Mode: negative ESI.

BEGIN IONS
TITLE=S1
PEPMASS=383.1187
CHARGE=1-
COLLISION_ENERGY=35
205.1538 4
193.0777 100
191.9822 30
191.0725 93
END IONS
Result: Tentative composition C14H23O12-. This scan alone may not settle the call. Some main peaks are unassigned, so the spectrum may be mixed. Elutes at 819 s.

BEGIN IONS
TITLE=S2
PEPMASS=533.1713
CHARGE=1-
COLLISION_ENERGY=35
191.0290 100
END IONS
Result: Tentative composition C19H33O17-. This scan alone may not settle the call. Some main peaks are unassigned, so the spectrum may be mixed. Elutes at 828 s.

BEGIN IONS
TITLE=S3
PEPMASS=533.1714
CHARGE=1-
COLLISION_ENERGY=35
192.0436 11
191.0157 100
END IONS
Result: Tentative composition C19H33O17-. This scan alone may not settle the call. Elutes at 830 s.

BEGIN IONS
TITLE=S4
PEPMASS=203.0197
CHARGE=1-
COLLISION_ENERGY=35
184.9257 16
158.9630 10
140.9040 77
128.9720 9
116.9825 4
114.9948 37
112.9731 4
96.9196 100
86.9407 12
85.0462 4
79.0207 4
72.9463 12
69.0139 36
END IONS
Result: Reads as inorganic or metal-containing ion. Confidence 0.65. Elutes at 880 s.

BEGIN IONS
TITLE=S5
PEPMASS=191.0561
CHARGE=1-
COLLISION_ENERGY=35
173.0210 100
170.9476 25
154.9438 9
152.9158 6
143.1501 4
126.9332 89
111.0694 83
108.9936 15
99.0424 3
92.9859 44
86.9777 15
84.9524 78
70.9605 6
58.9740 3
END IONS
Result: Tentative composition C7H11O6-. This scan alone may not settle the call. Some main peaks are unassigned, so the spectrum may be mixed. Elutes at 893 s.

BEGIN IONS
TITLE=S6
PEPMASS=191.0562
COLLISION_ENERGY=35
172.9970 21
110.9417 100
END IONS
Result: Tentative composition C7H11O6-. Some main peaks are unassigned, so the spectrum may be mixed. The spectrum may be mixed. Elutes at 939 s.

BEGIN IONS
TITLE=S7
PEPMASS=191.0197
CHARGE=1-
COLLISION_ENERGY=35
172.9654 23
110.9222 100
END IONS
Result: Tentative composition C6H7O7-. This scan alone may not settle the call. Some main peaks are unassigned, so the spectrum may be mixed. The spectrum may be mixed. Elutes at 940 s.

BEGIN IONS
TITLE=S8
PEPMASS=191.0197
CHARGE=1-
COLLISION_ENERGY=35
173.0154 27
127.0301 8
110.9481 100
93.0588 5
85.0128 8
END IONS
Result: Tentative composition C6H7O7-. This scan alone may not settle the call. Some main peaks are unassigned, so the spectrum may be mixed. The spectrum may be mixed. Elutes at 1019 s.

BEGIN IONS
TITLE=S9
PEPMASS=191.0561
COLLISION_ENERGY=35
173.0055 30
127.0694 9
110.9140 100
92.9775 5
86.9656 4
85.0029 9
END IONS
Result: Tentative composition C7H11O6-. Some main peaks are unassigned, so the spectrum may be mixed. The spectrum may be mixed. Elutes at 1019 s.

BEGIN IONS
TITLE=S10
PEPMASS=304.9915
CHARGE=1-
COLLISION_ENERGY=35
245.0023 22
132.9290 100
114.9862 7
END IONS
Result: Reads as inorganic or metal-containing ion. This scan alone may not settle the call. Confidence 0.78. Elutes at 1024 s.

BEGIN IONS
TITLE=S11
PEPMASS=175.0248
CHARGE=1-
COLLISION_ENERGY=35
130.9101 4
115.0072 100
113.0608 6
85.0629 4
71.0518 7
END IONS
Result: Tentative composition C6H7O6-. Some main peaks are unassigned, so the spectrum may be mixed. The spectrum may be mixed. Elutes at 1078 s.

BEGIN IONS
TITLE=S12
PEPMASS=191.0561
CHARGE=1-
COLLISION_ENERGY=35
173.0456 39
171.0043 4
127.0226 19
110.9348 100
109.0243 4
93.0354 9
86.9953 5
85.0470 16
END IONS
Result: Likely formula C7H12O6 ([M-H]-, ion C7H11O6-). Some main peaks are unassigned, so the spectrum may be mixed. The spectrum may be mixed. Elutes at 1078 s.

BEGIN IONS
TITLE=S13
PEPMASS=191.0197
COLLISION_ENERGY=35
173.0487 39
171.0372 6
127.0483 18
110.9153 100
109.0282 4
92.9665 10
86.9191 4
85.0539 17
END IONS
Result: Reads as inorganic or metal-containing ion. Confidence 0.80. The spectrum may be mixed. Elutes at 1079 s.

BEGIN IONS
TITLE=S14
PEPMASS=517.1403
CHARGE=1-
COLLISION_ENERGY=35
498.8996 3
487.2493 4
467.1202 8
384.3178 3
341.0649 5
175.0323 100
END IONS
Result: Tentative composition C18H29O17-. This scan alone may not settle the call. Some main peaks are unassigned, so the spectrum may be mixed. Elutes at 1119 s.

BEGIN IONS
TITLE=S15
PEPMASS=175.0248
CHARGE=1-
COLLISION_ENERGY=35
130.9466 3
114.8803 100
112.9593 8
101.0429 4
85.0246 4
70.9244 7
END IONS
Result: The ion is C6H7O6-. This scan alone may not settle the call. Some main peaks are unassigned, so the spectrum may be mixed. Elutes at 1154 s.

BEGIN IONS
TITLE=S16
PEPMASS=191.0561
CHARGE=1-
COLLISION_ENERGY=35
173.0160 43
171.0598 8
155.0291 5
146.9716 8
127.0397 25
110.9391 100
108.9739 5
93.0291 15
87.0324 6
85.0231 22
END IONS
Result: Tentative composition C7H11O6-. Some main peaks are unassigned, so the spectrum may be mixed. The spectrum may be mixed. Elutes at 1158 s.

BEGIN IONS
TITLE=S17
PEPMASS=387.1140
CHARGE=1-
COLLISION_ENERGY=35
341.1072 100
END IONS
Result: Tentative composition C13H23O13-. This scan alone may not settle the call. Elutes at 1170 s.

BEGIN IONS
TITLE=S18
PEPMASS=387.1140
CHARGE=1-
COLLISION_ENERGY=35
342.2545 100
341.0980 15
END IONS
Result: Tentative composition C13H23O13-. This scan alone may not settle the call. Some main peaks are unassigned, so the spectrum may be mixed. Elutes at 1202 s.

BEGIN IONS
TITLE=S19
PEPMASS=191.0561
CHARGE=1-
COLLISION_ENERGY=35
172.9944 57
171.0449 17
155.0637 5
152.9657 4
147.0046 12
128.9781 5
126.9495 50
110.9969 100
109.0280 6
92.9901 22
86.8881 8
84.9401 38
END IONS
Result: Tentative composition C7H11O6-. Some main peaks are unassigned, so the spectrum may be mixed. The spectrum may be mixed. Elutes at 1211 s.

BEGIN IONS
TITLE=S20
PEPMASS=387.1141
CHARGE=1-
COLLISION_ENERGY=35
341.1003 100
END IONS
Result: The ion is C13H23O13-. This scan alone may not settle the call. Some main peaks are unassigned, so the spectrum may be mixed. Elutes at 1229 s.

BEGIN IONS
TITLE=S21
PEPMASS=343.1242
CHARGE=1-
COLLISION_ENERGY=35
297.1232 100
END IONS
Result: Tentative composition C12H23O11-. This scan alone may not settle the call. Elutes at 1235 s.

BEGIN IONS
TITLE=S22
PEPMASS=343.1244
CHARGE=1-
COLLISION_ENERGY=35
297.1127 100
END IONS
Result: Tentative composition C12H23O11-. This scan alone may not settle the call. Some main peaks are unassigned, so the spectrum may be mixed. Elutes at 1238 s.

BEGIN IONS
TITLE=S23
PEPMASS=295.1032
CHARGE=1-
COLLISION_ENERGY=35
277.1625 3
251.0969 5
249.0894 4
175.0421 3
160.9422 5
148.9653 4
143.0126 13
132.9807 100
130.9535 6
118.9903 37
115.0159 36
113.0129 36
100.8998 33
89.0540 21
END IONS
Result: The ion is C11H19O9-. This scan alone may not settle the call. Some main peaks are unassigned, so the spectrum may be mixed. Elutes at 1304 s.

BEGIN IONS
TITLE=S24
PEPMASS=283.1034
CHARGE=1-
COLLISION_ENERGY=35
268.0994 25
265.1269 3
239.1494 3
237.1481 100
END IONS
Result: The ion is C10H19O9-. This scan alone may not settle the call. Some main peaks are unassigned, so the spectrum may be mixed. Elutes at 1340 s.

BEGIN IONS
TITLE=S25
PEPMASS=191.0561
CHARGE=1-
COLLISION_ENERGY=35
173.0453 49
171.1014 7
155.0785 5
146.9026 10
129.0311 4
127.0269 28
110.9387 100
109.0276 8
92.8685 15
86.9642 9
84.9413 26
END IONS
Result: The ion is C7H11O6-. Some main peaks are unassigned, so the spectrum may be mixed. The spectrum may be mixed. Elutes at 1349 s.

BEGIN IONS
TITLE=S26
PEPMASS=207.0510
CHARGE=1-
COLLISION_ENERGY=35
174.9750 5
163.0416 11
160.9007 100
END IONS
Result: Tentative composition C7H11O7-. This scan alone may not settle the call. Some main peaks are unassigned, so the spectrum may be mixed. Elutes at 1378 s.

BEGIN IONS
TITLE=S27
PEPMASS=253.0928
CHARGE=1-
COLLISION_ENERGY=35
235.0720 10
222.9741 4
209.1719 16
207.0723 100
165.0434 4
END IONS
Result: Tentative composition C9H17O8-. This scan alone may not settle the call. Some main peaks are unassigned, so the spectrum may be mixed. Elutes at 1391 s.

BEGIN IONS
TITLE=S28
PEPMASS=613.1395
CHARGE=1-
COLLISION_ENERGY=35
595.1867 32
484.1102 63
340.0678 100 C14H14NO9-
308.1749 79
306.0452 95
304.0888 11
290.1319 6
288.3145 3
272.0976 68
254.2132 15
210.0518 8 C8H8N3O4-
179.0188 8
END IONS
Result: Tentative composition C20H30N4O16P-. Confidence 0.61. Elutes at 1426 s.
Ranked candidates for C20H31N4O16P [M-H]-: CMP-N-acetyl-beta-neuraminate, CC(=O)NC1C(O)CC(OP(=O)(O)OCC2OC(n3ccc(N)nc3=O)C(O)C2O)(C(=O)O)OC1C(O)C(O)CO 0.29 | something else 0.71

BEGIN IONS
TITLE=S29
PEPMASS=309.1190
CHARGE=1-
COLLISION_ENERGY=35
291.0595 29
281.1869 5
273.1872 7
263.2174 8
249.1539 20
189.1183 4
186.1194 4
161.0788 11
146.9942 100 C4H3O6- (loss of C8H18O3)
143.0451 6
129.0043 34 CH5O7- (loss of C11H16O2)
119.0361 15
113.0846 9
101.0139 17
END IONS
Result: Tentative composition C12H21O9-. This ion alone may not settle the call. Confidence 0.65. Elutes at 1523 s.

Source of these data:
Listed for the study as a whole: Petroselinum crispum, blank sample
Acquired on: LTQ-FT (Thermo Fisher Scientific)
Sample: tissue: shoot; organism: Petroselinum crispum; treatment: greenhouse grown, 34S labeled; cultivar: Paramount
Dataset: LC-MS analysis of parsley
